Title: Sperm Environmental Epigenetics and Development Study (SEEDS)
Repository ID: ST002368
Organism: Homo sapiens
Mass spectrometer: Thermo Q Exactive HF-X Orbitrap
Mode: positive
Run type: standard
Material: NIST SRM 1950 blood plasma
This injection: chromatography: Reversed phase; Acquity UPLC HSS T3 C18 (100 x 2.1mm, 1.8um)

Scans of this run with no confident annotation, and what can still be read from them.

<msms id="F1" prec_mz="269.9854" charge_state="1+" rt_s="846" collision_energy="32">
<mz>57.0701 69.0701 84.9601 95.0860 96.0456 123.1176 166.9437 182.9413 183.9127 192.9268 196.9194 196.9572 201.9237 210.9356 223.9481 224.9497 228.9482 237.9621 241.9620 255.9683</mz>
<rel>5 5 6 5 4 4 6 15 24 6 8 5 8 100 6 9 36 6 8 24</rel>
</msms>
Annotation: Likely inorganic or metal-containing ion.

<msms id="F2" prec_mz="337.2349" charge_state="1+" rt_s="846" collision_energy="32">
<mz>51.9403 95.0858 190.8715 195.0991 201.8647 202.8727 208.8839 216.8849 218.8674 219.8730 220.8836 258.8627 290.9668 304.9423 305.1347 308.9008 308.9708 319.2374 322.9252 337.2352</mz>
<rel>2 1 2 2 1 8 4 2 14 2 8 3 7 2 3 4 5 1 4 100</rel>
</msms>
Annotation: The ion is C18H34NaO4+. Another ion of the same compound would help confirm this. The spectrum may be mixed.

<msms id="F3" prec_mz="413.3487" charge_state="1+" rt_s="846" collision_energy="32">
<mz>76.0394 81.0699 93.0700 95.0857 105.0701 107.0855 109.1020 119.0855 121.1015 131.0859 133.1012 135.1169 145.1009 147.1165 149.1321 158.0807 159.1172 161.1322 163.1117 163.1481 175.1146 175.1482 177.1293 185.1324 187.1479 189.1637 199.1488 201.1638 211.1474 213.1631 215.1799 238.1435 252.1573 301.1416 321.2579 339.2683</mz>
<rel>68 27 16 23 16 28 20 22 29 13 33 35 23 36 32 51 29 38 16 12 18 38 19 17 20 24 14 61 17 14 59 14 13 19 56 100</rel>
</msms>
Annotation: The ion is C22H45N4O3+. Likely class: Carboxylic acids and derivatives. This scan alone may not settle the call. The spectrum may be mixed.

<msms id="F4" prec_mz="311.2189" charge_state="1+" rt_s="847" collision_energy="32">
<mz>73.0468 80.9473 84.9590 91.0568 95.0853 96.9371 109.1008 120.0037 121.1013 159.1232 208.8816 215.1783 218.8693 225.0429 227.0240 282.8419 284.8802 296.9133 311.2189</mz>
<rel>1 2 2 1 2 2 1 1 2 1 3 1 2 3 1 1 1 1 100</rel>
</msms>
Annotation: Best ion formula, uncertain: C16H32NaO4+. This scan alone may not settle the call.

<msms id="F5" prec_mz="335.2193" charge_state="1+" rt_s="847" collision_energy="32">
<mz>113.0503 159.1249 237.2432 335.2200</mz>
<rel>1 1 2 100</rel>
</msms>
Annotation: Best ion formula, uncertain: C18H32NaO4+. This scan alone may not settle the call. The spectrum may be mixed.

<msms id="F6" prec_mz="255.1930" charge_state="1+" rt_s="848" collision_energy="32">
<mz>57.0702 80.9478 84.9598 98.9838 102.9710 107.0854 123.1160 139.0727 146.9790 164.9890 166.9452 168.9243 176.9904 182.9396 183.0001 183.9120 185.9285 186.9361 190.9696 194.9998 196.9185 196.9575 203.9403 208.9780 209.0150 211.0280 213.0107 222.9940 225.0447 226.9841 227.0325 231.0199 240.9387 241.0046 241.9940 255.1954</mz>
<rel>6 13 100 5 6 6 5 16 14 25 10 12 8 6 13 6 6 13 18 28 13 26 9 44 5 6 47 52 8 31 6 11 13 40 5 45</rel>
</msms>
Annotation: Low-mass fragments fit 57.0702 C4H9+. No formula scored well. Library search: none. The spectrum may be mixed.

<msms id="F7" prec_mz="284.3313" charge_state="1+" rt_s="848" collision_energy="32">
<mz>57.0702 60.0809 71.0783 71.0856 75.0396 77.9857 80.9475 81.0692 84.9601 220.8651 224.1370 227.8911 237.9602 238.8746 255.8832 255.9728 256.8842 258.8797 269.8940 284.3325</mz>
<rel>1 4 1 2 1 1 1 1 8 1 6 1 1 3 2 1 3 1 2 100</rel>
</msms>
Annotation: Best ion formula, uncertain: C19H42N+. The call may need more than this one scan.

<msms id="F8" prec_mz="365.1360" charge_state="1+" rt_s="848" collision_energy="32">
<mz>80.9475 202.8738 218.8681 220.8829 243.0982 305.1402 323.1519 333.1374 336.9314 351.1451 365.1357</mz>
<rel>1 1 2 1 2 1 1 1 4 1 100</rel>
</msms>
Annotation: The ion is C20H22NaO5+. Another ion of the same compound would help confirm this.

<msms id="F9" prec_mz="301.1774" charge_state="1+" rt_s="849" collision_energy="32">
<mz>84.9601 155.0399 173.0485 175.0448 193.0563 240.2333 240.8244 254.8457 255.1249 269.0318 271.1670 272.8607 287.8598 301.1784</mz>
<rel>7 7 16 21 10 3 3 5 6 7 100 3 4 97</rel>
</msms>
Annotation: Mass differences fit CH2O to 271.1670. No formula scored well. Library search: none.

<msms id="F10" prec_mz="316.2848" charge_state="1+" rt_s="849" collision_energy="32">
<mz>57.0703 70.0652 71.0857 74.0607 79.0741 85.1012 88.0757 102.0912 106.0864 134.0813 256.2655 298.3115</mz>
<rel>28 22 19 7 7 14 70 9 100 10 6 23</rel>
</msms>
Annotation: Fragment formulas: 106.0864 C4H12NO2+, 88.0757 C4H10NO+, 70.0652 C4H8N+, 57.0703 C4H9+. C18H38NO3+; most likely C18H37NO3 as [M+H]+. No structure assigned. The spectrum may be mixed.
Possible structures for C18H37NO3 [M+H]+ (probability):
  N,N-bis(2-hydroxyethyl)tetradecanamide, CCCCCCCCCCCCCC(=O)N(CCO)CCO 25%
  not listed 75%

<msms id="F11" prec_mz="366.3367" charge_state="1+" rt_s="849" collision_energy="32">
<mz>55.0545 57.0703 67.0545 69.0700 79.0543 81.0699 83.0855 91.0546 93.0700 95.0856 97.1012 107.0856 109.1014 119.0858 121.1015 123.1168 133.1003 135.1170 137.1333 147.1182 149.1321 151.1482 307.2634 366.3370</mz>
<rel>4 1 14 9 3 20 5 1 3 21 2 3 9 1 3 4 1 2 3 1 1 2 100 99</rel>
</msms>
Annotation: Mass differences fit C3H9N to 307.2634. Main product ions: 307.2634 C20H35O2+, 95.0856 C7H11+, 81.0699 C6H9+, 67.0545 C5H7+. A weak lead: FA 18:2 ester of choline, C23H44NO2, [M]+.

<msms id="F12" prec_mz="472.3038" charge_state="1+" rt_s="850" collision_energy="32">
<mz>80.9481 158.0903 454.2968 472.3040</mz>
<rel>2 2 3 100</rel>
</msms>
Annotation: The ion is C26H43NNaO5+. This scan alone may not settle the call.

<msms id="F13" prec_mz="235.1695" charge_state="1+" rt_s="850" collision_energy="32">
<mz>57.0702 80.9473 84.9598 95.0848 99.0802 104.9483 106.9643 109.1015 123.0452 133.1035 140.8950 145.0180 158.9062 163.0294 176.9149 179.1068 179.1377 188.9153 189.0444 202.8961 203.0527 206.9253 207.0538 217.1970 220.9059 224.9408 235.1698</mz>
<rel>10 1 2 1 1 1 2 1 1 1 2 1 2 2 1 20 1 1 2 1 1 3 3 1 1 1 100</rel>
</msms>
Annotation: Mass differences fit C4H8 to 179.1068. Fragment formulas: 179.1068 C11H15O2+, 57.0702 C4H9+. C15H23O2+; most likely C15H22O2 as [M+H]+. No structure assigned.
Possible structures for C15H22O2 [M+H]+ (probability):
  Petasol, C=C(C)C1CC2(C)C(=CC1=O)CCC(O)C2C 38%
  3,5-Ditert-butyl-4-hydroxybenzaldehyde, CC(C)(C)c1cc(C=O)cc(C(C)(C)C)c1O 14%
  3,5-Di-tert-butylsalicylaldehyde, CC(C)(C)c1cc(C=O)c(O)c(C(C)(C)C)c1 4%
  not listed 44%

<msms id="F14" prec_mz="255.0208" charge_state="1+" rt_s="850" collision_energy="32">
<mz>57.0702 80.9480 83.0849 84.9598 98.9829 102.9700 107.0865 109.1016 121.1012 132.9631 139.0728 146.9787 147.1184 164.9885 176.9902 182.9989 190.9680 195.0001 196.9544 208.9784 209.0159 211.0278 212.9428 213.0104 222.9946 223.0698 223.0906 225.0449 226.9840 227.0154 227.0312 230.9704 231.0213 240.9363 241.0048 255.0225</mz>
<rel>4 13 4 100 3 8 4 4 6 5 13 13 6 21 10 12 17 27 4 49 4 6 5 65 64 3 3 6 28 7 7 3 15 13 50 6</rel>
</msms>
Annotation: Reads as calcium adduct ion (CaC6H15O6S+).

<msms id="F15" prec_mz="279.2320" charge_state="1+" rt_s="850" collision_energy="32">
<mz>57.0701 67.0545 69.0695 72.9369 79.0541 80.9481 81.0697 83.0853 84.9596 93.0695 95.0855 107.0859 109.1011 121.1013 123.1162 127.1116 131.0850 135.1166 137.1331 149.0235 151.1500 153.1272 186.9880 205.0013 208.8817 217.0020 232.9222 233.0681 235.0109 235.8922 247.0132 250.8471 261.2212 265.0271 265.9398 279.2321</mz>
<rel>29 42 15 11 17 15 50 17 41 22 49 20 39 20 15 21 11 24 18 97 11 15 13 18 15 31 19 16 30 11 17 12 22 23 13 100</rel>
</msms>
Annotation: Mass differences fit H2O to 261.2212. Peaks explained: 95.0855 C7H11+, 81.0697 C6H9+, 67.0545 C5H7+. The ion is C18H31O2+.
